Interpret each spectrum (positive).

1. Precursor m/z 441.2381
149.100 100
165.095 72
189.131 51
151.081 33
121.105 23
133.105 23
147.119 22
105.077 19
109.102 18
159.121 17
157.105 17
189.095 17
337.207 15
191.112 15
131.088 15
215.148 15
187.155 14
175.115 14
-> Formula: undetermined. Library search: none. tR 420 s.

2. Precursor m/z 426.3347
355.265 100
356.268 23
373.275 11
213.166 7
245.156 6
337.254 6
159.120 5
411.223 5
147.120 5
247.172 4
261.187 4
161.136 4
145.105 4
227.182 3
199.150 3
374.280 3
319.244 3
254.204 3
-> Candidate ion formulas, none certain: C23H44N3O4+ 0.16. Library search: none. tR 324 s.

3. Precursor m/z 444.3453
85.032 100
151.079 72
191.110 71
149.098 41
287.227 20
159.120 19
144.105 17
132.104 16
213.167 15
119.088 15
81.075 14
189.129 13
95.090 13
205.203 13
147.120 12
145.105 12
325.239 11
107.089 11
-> Formula: undetermined. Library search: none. tR 358 s.

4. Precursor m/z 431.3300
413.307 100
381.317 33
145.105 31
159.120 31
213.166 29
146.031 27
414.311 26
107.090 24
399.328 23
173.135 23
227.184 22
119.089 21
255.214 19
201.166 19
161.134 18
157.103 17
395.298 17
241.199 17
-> Formula: undetermined. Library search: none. tR 295 s.

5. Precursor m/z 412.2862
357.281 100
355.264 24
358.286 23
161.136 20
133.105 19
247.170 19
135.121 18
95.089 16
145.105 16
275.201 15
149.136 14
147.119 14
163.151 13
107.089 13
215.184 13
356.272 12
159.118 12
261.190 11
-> Formula: undetermined. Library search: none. tR 371 s.

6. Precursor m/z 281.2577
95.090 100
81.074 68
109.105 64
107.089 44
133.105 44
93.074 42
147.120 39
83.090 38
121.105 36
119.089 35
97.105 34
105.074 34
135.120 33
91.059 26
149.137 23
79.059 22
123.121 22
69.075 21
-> Formula: undetermined. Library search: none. tR 408 s.

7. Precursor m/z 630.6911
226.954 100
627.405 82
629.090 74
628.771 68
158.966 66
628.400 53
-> Reads as inorganic or metal-containing ion. This scan alone may not settle the call. (p = 0.72). tR 691 s.

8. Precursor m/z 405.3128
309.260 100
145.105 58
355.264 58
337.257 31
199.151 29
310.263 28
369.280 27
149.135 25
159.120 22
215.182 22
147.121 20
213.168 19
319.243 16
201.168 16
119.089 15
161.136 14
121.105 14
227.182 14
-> Best ion formula, uncertain: C27H42NaO+. Another ion of the same compound would help confirm this. Much of the strong signal is not assigned to this ion. tR 405 s.

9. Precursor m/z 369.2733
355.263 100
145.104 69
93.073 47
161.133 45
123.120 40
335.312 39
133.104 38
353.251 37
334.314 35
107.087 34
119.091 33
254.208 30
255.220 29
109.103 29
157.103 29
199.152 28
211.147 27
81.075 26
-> Formula: undetermined. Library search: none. tR 331 s.

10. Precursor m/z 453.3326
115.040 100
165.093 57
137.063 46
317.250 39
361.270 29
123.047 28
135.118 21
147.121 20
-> Formula: undetermined. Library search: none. tR 417 s.

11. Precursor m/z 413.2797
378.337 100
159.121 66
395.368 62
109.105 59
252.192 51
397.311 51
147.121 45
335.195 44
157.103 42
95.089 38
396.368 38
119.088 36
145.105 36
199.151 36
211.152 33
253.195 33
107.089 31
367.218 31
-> Formula: undetermined. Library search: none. tR 352 s.

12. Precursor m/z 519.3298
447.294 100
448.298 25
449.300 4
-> Candidate ion formulas, none certain: C25H47N2O9+ 0.13. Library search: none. tR 312 s.

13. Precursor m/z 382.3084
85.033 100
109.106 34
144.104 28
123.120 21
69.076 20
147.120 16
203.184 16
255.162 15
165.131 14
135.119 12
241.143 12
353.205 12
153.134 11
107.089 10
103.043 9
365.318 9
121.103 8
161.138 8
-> Formula: undetermined. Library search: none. tR 344 s.

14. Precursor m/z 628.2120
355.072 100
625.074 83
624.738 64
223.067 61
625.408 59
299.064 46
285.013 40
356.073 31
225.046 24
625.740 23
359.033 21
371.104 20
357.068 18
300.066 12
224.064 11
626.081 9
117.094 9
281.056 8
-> Reads as siloxane background ion. (p = 0.95). tR 546 s.

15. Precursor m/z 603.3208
313.178 100 C15H25N2O5+
263.142 35 C14H19N2O3+
341.174 26
200.095 20 C9H14NO4+
314.182 17
227.106 16 C10H15N2O4+
116.074 10
228.088 8 C10H14NO5+
120.085 8
180.106 8
317.151 7 C17H21N2O4+
486.269 7 C31H36NO4+
257.169 7
488.247 7 C30H34NO5+
342.178 6
199.182 6 C11H23N2O+
295.169 6
227.178 6 C12H23N2O2+
-> C34H43N4O6+; most likely C34H42N4O6 as [M+H]+. No structure assigned. This scan alone may not settle the call. (p = 0.71). tR 274 s.

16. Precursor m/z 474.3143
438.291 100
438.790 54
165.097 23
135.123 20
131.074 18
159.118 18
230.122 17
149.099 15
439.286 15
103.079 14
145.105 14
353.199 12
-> Losses from the precursor: 2 H2O to 438.291. Formula: undetermined. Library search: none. tR 426 s.

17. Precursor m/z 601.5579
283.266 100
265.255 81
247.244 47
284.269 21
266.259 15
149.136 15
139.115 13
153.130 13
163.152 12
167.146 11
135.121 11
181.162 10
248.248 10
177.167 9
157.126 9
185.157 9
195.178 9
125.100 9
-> Candidate ion formulas, none certain: C40H73O3+ 0.27. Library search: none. tR 437 s.

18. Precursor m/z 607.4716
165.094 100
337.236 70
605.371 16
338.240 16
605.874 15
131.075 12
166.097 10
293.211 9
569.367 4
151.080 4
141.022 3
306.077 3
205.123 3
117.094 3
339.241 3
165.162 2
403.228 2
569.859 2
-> Best ion formula, uncertain: C38H64NaO4+. Another ion of the same compound would help confirm this. tR 449 s.

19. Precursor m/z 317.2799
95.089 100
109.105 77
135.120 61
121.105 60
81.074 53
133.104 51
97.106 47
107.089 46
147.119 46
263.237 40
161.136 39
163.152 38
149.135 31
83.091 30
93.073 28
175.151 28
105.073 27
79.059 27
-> Formula: undetermined. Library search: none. tR 337 s.

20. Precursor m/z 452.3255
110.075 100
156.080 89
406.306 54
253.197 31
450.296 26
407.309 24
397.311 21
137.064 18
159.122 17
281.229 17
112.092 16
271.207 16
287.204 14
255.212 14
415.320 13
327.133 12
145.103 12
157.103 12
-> Formula: undetermined. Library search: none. tR 272 s.

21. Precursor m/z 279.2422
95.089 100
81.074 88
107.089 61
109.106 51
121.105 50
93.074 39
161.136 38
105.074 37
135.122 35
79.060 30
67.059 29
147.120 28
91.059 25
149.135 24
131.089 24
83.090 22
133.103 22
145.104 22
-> Formula: undetermined. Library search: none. tR 345 s.

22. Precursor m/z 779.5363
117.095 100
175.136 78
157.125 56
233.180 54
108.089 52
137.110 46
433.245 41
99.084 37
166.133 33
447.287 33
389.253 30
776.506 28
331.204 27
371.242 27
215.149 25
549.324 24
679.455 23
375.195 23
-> Formula: undetermined. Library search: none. tR 537 s.

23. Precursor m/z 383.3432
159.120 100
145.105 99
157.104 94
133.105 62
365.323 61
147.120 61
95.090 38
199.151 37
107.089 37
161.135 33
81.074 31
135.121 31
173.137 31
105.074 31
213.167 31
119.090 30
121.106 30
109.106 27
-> Best ion formula, uncertain: C26H43N2+. This spectrum alone may not be enough to confirm it. Much of the strong signal is not assigned to this ion. tR 403 s.

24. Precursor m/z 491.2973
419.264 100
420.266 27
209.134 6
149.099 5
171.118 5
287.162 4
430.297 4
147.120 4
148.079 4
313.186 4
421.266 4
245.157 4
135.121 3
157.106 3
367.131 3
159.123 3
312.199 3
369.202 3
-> Candidate ion formulas, none certain: C27H43N2O4S+ 0.11. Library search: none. tR 277 s.

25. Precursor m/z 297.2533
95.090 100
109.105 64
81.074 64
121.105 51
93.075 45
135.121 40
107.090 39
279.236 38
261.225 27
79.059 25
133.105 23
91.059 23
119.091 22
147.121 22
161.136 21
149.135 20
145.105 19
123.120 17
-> Formula: undetermined. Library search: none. tR 345 s.

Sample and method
MS platform: impact
Run type: pooled QC
Method: LC-MS C18 positive ESI, maXis Impact
